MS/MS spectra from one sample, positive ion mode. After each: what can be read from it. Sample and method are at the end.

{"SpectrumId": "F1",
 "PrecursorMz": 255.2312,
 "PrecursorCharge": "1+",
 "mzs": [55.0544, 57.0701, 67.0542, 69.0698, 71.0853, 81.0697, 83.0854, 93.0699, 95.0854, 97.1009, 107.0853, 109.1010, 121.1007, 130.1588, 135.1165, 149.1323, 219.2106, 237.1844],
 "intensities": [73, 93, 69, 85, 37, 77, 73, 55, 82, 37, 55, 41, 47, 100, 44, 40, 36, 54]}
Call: Neutral losses: 2 H2O to 219.2106. Small ions: 109.1010 C8H13+, 97.1009 C7H13+, 95.0854 C7H11+, 83.0854 C6H11+, 81.0697 C6H9+, 71.0853 C5H11+, 69.0698 C5H9+, 67.0542 C5H7+, 57.0701 C4H9+, 55.0544 C4H7+. Retention 159 s.

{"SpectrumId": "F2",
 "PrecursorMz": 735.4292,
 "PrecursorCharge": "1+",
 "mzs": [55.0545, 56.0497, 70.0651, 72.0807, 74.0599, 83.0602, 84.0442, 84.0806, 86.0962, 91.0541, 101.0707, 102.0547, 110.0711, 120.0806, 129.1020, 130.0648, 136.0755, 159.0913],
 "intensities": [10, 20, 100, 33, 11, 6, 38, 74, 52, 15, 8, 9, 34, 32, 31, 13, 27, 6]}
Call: Small ions: 159.0913 C10H11N2+, 136.0755 C8H10NO+, 130.0648 C9H8N+, 129.1020 C6H13N2O+, 120.0806 C8H10N+, 110.0711 C5H8N3+, 102.0547 C4H8NO2+, 101.0707 C4H9N2O+, 91.0541 C7H7+, 86.0962 C5H12N+, 84.0806 C5H10N+, 84.0442 C4H6NO+, 83.0602 C4H7N2+, 74.0599 C3H8NO+, 72.0807 C4H10N+, 70.0651 C4H8N+, 56.0497 C3H6N+, 55.0545 C4H7+. Commonly read as 136.0755 (tyrosine immonium), 120.0806 (phenylalanine immonium), 110.0711 (histidine immonium), though other structures fit. Retention 152 s.

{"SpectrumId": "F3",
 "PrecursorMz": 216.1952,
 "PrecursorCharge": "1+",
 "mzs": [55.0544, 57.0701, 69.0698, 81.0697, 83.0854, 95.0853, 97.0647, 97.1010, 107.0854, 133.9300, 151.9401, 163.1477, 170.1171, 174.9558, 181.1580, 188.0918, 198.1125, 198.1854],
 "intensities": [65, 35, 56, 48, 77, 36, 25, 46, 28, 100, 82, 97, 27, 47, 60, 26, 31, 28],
 "ion": ["C4H7+", "C4H9+", "C5H9+", "C6H9+", "C6H11+", "C7H11+", "C6H9O+", "C7H13+", "C8H11+", "", "", "C12H19+ (2 H2O + NH3 lost)", "", "", "C12H21O+ (H2O + NH3 lost)", "", "", "C12H24NO+ (H2O lost)"]}
Call: Composition C12H26NO2+; not identified further. Retention 155 s.
Ranked candidates for C12H25NO2 [M+H]+: 14% 12-hydroxydodecanamide, NC(=O)CCCCCCCCCCCO; 7% 3-hydroxydodecanamide, CCCCCCCCCC(O)CC(N)=O; 79% not listed

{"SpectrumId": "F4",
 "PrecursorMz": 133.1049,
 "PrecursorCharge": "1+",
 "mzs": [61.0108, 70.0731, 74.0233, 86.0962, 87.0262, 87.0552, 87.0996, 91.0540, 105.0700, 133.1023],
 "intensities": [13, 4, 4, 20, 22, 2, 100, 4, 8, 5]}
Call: Neutral losses: CH2O2 to 87.0996. Retention 156 s.

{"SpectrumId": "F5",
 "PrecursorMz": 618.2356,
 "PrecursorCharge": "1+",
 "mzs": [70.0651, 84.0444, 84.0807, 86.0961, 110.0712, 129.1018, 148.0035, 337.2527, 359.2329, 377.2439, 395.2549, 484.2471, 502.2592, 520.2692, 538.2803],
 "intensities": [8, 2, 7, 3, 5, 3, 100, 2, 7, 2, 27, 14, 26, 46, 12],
 "ion": ["C4H8N+", "", "C5H10N+", "", "", "", "", "", "", "", "", "", "C25H42O8S+•", "C26H43NNaO6S+ (H2O4S lost)", "C26H45NNaO7S+ (SO3 lost)"]}
Call: [M+Na]+ of C26H45NO10S2; a weak lead is 3-Sulfocholyltaurine, CC(CCC(=O)NCCS(=O)(=O)O)C1CCC2C3C(O)CC4CC(OS(=O)(=O)O)CCC4(C)C3CC(O)C12C or something close to it. Class: Steroids and steroid derivatives. Retention 155 s.
Ranked candidates for C26H45NO10S2 [M+Na]+: 14% 3-Sulfocholyltaurine, CC(CCC(=O)NCCS(=O)(=O)O)C1CCC2C3C(O)CC4CC(OS(=O)(=O)O)CCC4(C)C3CC(O)C12C; 9% CC(CCC(=O)NCCS(=O)(=O)O)C1CCC2C3C(OS(=O)(=O)O)CC4CC(O)CCC4(C)C3CC(O)C12C; 7% CC(CCC(=O)NCCS(=O)(=O)O)C1CCC2C3C(OS(=O)(=O)O)C(O)C4CC(O)CCC4(C)C3CCC12C; 70% not listed

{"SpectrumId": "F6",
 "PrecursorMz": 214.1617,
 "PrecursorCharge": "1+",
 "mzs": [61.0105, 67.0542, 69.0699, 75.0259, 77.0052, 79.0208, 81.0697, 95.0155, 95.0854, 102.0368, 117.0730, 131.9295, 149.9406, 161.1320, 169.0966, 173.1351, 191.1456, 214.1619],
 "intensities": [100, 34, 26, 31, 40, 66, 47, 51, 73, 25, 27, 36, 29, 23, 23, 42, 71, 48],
 "ion": ["C2H5S+", "C5H7+", "C5H9+", "C3H7S+", "", "", "C6H9+", "", "C7H11+", "C4H8NS+", "C6H13S+ (C6H11N lost)", "", "", "", "", "C10H21S+ (C2H3N lost)", "", "C12H24NS+ (precursor)"]}
Call: Best ion formula, uncertain: C12H24NS+. The call may need more than this one scan. Retention 162 s.

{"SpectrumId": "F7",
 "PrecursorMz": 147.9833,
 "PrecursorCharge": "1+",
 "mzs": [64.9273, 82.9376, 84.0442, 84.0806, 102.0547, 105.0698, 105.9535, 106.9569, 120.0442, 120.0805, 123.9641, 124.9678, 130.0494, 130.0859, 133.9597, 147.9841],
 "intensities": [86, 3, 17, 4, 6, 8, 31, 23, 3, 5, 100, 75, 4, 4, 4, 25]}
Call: Likely inorganic or metal-containing ion. Retention 165 s.

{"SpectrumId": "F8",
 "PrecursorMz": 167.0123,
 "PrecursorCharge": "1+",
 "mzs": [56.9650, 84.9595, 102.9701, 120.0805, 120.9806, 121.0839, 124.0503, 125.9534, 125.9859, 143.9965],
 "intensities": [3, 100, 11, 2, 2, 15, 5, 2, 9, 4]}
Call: Likely inorganic or metal-containing ion. Retention 154 s.

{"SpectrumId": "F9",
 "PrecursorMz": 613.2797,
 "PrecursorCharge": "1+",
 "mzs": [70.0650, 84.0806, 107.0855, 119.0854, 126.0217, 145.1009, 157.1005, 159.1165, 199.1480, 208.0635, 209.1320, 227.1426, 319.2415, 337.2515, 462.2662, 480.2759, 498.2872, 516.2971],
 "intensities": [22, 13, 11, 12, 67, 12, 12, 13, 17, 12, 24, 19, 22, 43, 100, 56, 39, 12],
 "ion": ["C4H8N+", "C5H10N+", "C8H11+", "C9H11+", "C2H8NO3S+", "C11H13+", "C12H13+", "C12H15+", "C15H19+", "C7H14NO4S+", "", "C16H19O+", "", "", "", "", "", "C26H46NO7S+ (H3NO3S lost)"]}
Call: Composition C26H49N2O10S2+; not identified further. Class: Steroids and steroid derivatives. Retention 159 s.

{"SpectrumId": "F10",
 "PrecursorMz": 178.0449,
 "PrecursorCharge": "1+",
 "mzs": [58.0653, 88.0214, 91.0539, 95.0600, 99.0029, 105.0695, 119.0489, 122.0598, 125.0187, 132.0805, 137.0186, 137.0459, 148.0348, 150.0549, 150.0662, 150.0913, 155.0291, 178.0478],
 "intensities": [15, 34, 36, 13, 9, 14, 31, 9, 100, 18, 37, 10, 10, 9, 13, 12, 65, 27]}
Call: Neutral losses: CH2O to 148.0348. Small ions: 105.0695 C8H9+, 91.0539 C7H7+. Commonly read as 91.0539 (benzyl or tropylium), though other structures fit. Retention 153 s.

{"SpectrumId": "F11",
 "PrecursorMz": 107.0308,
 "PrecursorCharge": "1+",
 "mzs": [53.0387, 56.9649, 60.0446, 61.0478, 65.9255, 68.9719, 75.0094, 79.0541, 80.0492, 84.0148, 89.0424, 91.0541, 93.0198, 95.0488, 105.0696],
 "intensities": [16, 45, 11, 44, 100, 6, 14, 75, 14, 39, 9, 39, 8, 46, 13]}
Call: No annotation. Retention 162 s.

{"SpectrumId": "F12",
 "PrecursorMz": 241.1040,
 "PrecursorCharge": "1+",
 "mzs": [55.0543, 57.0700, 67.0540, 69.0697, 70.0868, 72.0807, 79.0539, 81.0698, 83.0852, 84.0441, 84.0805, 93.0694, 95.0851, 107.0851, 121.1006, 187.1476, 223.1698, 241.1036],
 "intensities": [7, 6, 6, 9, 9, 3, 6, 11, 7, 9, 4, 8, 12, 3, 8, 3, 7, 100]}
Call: Small ions: 95.0851 C7H11+, 84.0805 C5H10N+, 84.0441 C4H6NO+, 83.0852 C6H11+, 81.0698 C6H9+, 79.0539 C6H7+, 72.0807 C4H10N+, 69.0697 C5H9+, 67.0540 C5H7+, 57.0700 C4H9+, 55.0543 C4H7+. Commonly read as 84.0805 (lysine or pipecolate immonium), 84.0441 (glutamate or glutamine fragment), though other structures fit. Retention 159 s.

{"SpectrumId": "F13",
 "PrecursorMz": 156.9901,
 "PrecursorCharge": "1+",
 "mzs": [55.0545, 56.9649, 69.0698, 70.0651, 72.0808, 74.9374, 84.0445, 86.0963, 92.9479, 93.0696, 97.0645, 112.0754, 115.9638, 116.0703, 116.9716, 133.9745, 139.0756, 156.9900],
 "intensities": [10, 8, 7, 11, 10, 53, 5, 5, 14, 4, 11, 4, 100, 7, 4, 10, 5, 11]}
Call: Likely inorganic or metal-containing ion. Retention 154 s.

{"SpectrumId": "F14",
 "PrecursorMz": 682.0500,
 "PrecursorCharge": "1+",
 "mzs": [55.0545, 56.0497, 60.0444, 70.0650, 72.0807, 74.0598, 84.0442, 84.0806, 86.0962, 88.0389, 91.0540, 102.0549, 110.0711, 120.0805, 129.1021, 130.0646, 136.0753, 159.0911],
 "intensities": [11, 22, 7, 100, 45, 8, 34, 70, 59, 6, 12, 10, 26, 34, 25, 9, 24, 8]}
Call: Small ions: 159.0911 C10H11N2+, 136.0753 C8H10NO+, 130.0646 C9H8N+, 129.1021 C6H13N2O+, 120.0805 C8H10N+, 110.0711 C5H8N3+, 102.0549 C4H8NO2+, 91.0540 C7H7+, 88.0389 C3H6NO2+, 86.0962 C5H12N+, 84.0806 C5H10N+, 84.0442 C4H6NO+, 74.0598 C3H8NO+, 72.0807 C4H10N+, 70.0650 C4H8N+, 60.0444 C2H6NO+, 56.0497 C3H6N+, 55.0545 C4H7+. Commonly read as 136.0753 (tyrosine immonium), 120.0805 (phenylalanine immonium), 110.0711 (histidine immonium), though other structures fit. Retention 150 s.

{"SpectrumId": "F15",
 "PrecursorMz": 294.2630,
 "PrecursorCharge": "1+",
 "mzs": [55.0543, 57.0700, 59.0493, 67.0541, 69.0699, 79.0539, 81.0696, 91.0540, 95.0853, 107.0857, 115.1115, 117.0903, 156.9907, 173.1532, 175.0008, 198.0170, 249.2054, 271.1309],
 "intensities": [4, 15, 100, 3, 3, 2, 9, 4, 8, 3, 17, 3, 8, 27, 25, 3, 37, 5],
 "ion": ["", "C4H9+", "C3H7O+", "", "", "", "C6H9+", "", "C7H11+", "", "C7H15O+", "", "", "", "", "", "C13H29O4+ (C2H7N lost)", ""]}
Call: Likely formula C15H32O4 ([M+NH4]+, ion C15H36NO4+). Class: Organooxygen compounds. Retention 163 s.
Ranked candidates for C15H32O4 [M+NH4]+: 18% 1-[2-[2-(2-ethoxypropoxy)propoxy]propoxy]butane, CCCCOCC(C)OCC(C)OCC(C)OCC; 82% not listed

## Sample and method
Mass spectrometer: Q Exactive
Method: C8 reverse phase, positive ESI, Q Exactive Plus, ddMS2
Run type: blank
Project: Mice GIMap Stomach Positive
MassIVE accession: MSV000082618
